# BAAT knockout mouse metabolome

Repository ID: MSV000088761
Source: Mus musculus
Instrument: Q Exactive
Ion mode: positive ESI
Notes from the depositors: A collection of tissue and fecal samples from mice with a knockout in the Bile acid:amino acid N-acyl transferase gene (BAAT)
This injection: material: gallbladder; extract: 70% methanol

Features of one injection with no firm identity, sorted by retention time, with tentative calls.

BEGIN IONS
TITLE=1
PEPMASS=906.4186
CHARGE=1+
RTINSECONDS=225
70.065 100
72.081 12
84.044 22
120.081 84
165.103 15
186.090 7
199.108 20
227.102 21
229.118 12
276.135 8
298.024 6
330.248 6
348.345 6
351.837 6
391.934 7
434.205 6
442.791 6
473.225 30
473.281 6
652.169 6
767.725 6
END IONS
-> Low-mass fragments fit 165.103 C9H13N2O+, 120.081 C8H10N+, 84.044 C4H6NO+, 72.081 C4H10N+, 70.065 C4H8N+.

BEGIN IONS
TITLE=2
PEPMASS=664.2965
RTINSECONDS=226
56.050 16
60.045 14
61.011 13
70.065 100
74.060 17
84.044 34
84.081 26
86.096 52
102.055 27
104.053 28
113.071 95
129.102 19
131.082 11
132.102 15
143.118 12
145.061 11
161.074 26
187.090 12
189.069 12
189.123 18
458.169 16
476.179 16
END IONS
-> C26H46N7O11S+; most likely C26H45N7O11S as [M+H]+. No structure assigned. Estimated probability 0.86.
Peak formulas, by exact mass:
189.123 C8H17N2O3+
189.069 C7H13N2O2S+
187.090 C8H15N2OS+
161.074 C6H13N2OS+
145.061 C5H9N2O3+
143.118 C7H15N2O+
132.102 C6H14NO2+
131.082 C5H11N2O2+
129.102 C6H13N2O+
113.071 C5H9N2O+
104.053 C4H10NS+
102.055 C4H8NO2+
86.096 C5H12N+
84.081 C5H10N+
84.044 C4H6NO+
74.060 C3H8NO+
70.065 C4H8N+
61.011 C2H5S+
60.045 C2H6NO+
56.050 C3H6N+

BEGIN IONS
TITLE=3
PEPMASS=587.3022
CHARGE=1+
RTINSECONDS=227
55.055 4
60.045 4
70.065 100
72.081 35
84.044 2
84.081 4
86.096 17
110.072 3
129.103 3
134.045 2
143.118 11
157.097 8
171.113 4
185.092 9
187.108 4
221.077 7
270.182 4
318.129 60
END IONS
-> C25H43N6O10+; most likely C25H42N6O10 as [M+H]+. No structure assigned. A better scan would help confirm this. Estimated probability 0.90.
Peak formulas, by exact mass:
318.129 C12H20N3O7+
270.182 C13H24N3O3+
221.077 C7H13N2O6+
185.092 C8H13N2O3+
157.097 C7H13N2O2+
143.118 C7H15N2O+
86.096 C5H12N+
72.081 C4H10N+
70.065 C4H8N+

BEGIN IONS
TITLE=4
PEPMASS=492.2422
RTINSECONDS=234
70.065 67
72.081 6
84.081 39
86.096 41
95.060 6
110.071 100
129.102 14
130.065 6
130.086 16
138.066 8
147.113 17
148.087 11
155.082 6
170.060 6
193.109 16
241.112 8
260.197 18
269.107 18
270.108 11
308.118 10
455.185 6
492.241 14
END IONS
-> Low-mass fragments fit 155.082 C7H11N2O2+, 148.087 C8H10N3+, 147.113 C6H15N2O2+, 138.066 C6H8N3O+, 130.086 C6H12NO2+, 130.065 C9H8N+, 129.102 C6H13N2O+, 110.071 C5H8N3+, 95.060 C5H7N2+, 86.096 C5H12N+, 84.081 C5H10N+, 72.081 C4H10N+, 70.065 C4H8N+.

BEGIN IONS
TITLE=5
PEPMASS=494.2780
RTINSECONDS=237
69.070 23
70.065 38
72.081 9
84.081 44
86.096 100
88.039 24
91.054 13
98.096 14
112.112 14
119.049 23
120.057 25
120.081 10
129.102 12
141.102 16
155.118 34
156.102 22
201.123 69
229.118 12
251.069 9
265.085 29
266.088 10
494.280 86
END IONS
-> Low-mass fragments fit 156.102 C8H14NO2+, 155.118 C8H15N2O+, 141.102 C7H13N2O+, 129.102 C6H13N2O+, 120.081 C8H10N+, 112.112 C7H14N+, 98.096 C6H12N+, 91.054 C7H7+, 88.039 C3H6NO2+, 86.096 C5H12N+, 84.081 C5H10N+, 72.081 C4H10N+, 70.065 C4H8N+, 69.070 C5H9+.

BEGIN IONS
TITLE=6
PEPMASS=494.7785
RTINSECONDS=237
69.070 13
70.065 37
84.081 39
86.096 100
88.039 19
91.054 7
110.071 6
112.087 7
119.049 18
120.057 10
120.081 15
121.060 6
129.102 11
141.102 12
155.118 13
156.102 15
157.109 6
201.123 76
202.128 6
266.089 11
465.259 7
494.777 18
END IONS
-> Low-mass fragments fit 157.109 C6H13N4O+, 156.102 C8H14NO2+, 155.118 C8H15N2O+, 141.102 C7H13N2O+, 129.102 C6H13N2O+, 120.081 C8H10N+, 112.087 C5H10N3+, 110.071 C5H8N3+, 91.054 C7H7+, 88.039 C3H6NO2+, 86.096 C5H12N+, 84.081 C5H10N+, 70.065 C4H8N+, 69.070 C5H9+.

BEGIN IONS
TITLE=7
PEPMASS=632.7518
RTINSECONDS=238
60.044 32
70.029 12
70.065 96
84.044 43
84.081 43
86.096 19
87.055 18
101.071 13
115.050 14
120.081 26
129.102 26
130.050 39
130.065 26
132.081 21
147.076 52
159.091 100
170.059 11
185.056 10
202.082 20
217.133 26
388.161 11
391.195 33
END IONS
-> Low-mass fragments fit 159.091 C10H11N2+, 147.076 C5H11N2O3+, 132.081 C9H10N+, 130.065 C9H8N+, 130.050 C5H8NO3+, 129.102 C6H13N2O+, 120.081 C8H10N+, 115.050 C4H7N2O2+, 101.071 C4H9N2O+, 87.055 C3H7N2O+, 86.096 C5H12N+, 84.081 C5H10N+, 84.044 C4H6NO+, 70.065 C4H8N+, 70.029 C3H4NO+, 60.044 C2H6NO+.

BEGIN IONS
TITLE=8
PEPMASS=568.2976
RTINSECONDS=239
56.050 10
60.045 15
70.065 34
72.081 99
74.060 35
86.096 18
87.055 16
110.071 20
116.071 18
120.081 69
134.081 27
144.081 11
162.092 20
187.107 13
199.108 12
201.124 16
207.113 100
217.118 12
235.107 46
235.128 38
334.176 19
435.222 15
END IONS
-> Tentative composition C26H42N5O9+. Another ion of the same compound would help confirm this. Estimated probability 0.66.
Peak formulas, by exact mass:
435.222 C21H31N4O6+ loss of C5H11NO3
334.176 C17H24N3O4+
235.128 C9H19N2O5+
235.107 C12H15N2O3+
217.118 C9H17N2O4+
207.113 C11H15N2O2+
201.124 C9H17N2O3+
199.108 C9H15N2O3+
187.107 C8H15N2O3+
162.092 C10H12NO+
144.081 C10H10N+
134.081 C5H12NO3+
120.081 C8H10N+
116.071 C5H10NO2+
110.071 C5H8N3+
87.055 C3H7N2O+
86.096 C5H12N+
74.060 C3H8NO+
72.081 C4H10N+
70.065 C4H8N+
60.045 C2H6NO+
56.050 C3H6N+

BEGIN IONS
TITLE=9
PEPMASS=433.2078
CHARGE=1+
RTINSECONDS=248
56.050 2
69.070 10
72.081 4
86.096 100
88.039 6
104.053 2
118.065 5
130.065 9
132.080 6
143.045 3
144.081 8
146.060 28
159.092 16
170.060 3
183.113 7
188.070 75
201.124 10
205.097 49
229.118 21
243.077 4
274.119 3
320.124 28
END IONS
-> Tentatively CCC(C)C(N)C(=O)NC(CC(=O)O)C(=O)NC(Cc1c[nH]c2ccccc12)C(=O)O or a related isomer (C21H28N4O6, [M+H]+). Likely class: Polypeptides. Estimated probability 0.62.
Structure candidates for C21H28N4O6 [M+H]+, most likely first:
CCC(C)C(N)C(=O)NC(CC(=O)O)C(=O)NC(Cc1c[nH]c2ccccc12)C(=O)O 0.62
not listed 0.38
Peak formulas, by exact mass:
320.124 C15H18N3O5+ loss of C6H11NO
229.118 C10H17N2O4+
205.097 C11H13N2O2+
201.124 C9H17N2O3+
188.070 C11H10NO2+
183.113 C9H15N2O2+
159.092 C10H11N2+
146.060 C9H8NO+
144.081 C10H10N+
132.080 C9H10N+
130.065 C9H8N+
118.065 C8H8N+
88.039 C3H6NO2+
86.096 C5H12N+
69.070 C5H9+

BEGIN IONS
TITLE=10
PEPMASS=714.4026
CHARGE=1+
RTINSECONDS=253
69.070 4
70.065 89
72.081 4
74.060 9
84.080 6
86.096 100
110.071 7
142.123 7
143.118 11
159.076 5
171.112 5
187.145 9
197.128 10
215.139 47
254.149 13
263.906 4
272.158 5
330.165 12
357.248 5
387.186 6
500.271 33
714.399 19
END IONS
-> Tentative composition C32H56N7O11+. Another ion of the same compound would help confirm this. Estimated probability 0.66.
Peak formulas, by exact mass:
714.399 C32H56N7O11+ (precursor)
500.271 C22H38N5O8+
330.165 C14H24N3O6+
254.149 C12H20N3O3+
215.139 C10H19N2O3+
197.128 C10H17N2O2+
187.145 C9H19N2O2+
171.112 C8H15N2O2+
159.076 C6H11N2O3+
143.118 C7H15N2O+
142.123 C8H16NO+
110.071 C5H8N3+
86.096 C5H12N+
84.080 C5H10N+
74.060 C3H8NO+
72.081 C4H10N+
70.065 C4H8N+

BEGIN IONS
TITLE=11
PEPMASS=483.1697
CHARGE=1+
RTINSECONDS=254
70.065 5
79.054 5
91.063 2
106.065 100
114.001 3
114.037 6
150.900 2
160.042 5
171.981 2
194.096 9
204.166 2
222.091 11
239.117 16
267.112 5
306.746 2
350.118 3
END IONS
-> Formula candidates: C24H27N4O5S+, score 0.08. Low-mass fragments fit 106.065 C7H8N+, 79.054 C6H7+.

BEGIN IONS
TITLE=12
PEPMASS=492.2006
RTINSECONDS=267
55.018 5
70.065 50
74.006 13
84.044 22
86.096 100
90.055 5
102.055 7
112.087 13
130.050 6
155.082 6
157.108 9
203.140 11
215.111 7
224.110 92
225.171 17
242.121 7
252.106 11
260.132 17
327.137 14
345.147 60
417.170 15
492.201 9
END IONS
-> Low-mass fragments fit 157.108 C6H13N4O+, 155.082 C7H11N2O2+, 102.055 C4H8NO2+, 90.055 C3H8NO2+, 86.096 C5H12N+, 84.044 C4H6NO+, 70.065 C4H8N+, 55.018 C3H3O+.

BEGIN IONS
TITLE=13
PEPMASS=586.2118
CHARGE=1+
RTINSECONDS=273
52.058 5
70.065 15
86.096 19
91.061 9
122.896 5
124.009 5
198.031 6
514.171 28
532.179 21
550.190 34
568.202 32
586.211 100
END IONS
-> Formula candidates: C26H36NO14+, score 0.89. Under C26H36NO14+: fragments: 568.202 C26H34NO13+, 550.190 C26H32NO12+, 532.179 C26H30NO11+, 514.171 C26H28NO10+, 86.096 C5H12N+, 70.065 C4H8N+. Neutral losses: H2O to 568.202, 2 H2O to 550.190, 3 H2O to 532.179.

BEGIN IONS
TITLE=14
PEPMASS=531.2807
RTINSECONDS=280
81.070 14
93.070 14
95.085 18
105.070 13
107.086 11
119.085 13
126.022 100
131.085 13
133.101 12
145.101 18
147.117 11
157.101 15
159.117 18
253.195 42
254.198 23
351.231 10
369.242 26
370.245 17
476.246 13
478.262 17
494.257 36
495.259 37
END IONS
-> C26H44NO8S+; most likely C26H43NO8S as [M+H]+. No structure assigned. Likely class: Steroids and steroid derivatives. What was isolated is the M+1 isotope of that ion. Estimated probability 0.80.

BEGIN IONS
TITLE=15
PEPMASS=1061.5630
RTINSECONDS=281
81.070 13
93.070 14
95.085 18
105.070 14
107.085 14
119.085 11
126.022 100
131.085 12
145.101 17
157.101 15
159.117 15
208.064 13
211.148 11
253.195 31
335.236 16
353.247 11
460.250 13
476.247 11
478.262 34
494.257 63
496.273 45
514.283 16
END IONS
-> Low-mass fragments fit 159.117 C12H15+, 157.101 C12H13+, 145.101 C11H13+, 131.085 C10H11+, 119.085 C9H11+, 107.085 C8H11+, 105.070 C8H9+, 95.085 C7H11+, 93.070 C7H9+, 81.070 C6H9+.

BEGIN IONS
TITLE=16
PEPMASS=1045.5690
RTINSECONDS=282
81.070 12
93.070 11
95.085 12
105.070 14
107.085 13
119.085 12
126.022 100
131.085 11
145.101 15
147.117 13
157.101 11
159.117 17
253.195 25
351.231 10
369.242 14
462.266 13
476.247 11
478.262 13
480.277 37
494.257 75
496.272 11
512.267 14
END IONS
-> Tentative composition C52H89N2O15S2+. Another ion of the same compound would help confirm this. Estimated probability 0.86.
Peak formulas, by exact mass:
512.267 C26H42NO7S+
496.272 C26H42NO6S+
494.257 C26H40NO6S+
480.277 C26H42NO5S+
478.262 C26H40NO5S+
462.266 C26H40NO4S+
253.195 C19H25+
159.117 C12H15+
157.101 C12H13+
147.117 C11H15+
145.101 C11H13+
131.085 C10H11+
126.022 C2H8NO3S+
119.085 C9H11+
107.085 C8H11+
105.070 C8H9+
95.085 C7H11+
93.070 C7H9+
81.070 C6H9+

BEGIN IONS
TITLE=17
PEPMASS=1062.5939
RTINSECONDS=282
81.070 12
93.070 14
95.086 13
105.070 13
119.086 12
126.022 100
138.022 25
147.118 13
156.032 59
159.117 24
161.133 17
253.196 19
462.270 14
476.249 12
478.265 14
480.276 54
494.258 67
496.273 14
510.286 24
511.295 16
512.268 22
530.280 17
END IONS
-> Low-mass fragments fit 161.133 C12H17+, 159.117 C12H15+, 119.086 C9H11+, 105.070 C8H9+, 95.086 C7H11+, 93.070 C7H9+, 81.070 C6H9+.

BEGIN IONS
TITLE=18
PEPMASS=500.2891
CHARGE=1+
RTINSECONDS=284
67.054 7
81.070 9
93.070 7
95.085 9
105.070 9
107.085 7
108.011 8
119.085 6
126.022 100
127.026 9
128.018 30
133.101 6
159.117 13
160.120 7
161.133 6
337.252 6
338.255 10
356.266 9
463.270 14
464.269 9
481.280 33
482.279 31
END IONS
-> Neutral losses: H2O to 482.279. Low-mass fragments fit 161.133 C12H17+, 159.117 C12H15+, 133.101 C10H13+, 119.085 C9H11+, 107.085 C8H11+, 105.070 C8H9+, 95.085 C7H11+, 93.070 C7H9+, 81.070 C6H9+, 67.054 C5H7+.

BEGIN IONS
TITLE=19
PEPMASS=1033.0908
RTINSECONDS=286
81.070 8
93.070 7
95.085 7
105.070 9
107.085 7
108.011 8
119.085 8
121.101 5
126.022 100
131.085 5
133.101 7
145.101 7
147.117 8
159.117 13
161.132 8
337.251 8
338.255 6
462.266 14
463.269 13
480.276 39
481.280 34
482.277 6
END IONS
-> Low-mass fragments fit 161.132 C12H17+, 159.117 C12H15+, 147.117 C11H15+, 145.101 C11H13+, 133.101 C10H13+, 131.085 C10H11+, 121.101 C9H13+, 119.085 C9H11+, 107.085 C8H11+, 105.070 C8H9+, 95.085 C7H11+, 93.070 C7H9+, 81.070 C6H9+.

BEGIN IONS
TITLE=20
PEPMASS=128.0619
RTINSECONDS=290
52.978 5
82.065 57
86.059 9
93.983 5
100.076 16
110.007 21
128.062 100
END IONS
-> Not annotated.

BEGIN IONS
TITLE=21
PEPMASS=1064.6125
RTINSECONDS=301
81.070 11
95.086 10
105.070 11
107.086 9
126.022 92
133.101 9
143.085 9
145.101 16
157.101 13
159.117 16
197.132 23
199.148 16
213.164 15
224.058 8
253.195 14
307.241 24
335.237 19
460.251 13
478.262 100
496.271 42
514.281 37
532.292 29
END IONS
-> Low-mass fragments fit 159.117 C12H15+, 157.101 C12H13+, 145.101 C11H13+, 143.085 C11H11+, 133.101 C10H13+, 107.086 C8H11+, 105.070 C8H9+, 95.086 C7H11+, 81.070 C6H9+.

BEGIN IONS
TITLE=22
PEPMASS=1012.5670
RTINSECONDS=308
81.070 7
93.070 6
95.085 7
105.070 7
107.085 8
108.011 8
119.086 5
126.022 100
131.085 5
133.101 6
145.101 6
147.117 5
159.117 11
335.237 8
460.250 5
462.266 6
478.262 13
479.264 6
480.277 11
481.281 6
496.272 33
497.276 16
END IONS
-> Low-mass fragments fit 159.117 C12H15+, 147.117 C11H15+, 145.101 C11H13+, 133.101 C10H13+, 119.086 C9H11+, 107.085 C8H11+, 105.070 C8H9+, 95.085 C7H11+, 93.070 C7H9+, 81.070 C6H9+.
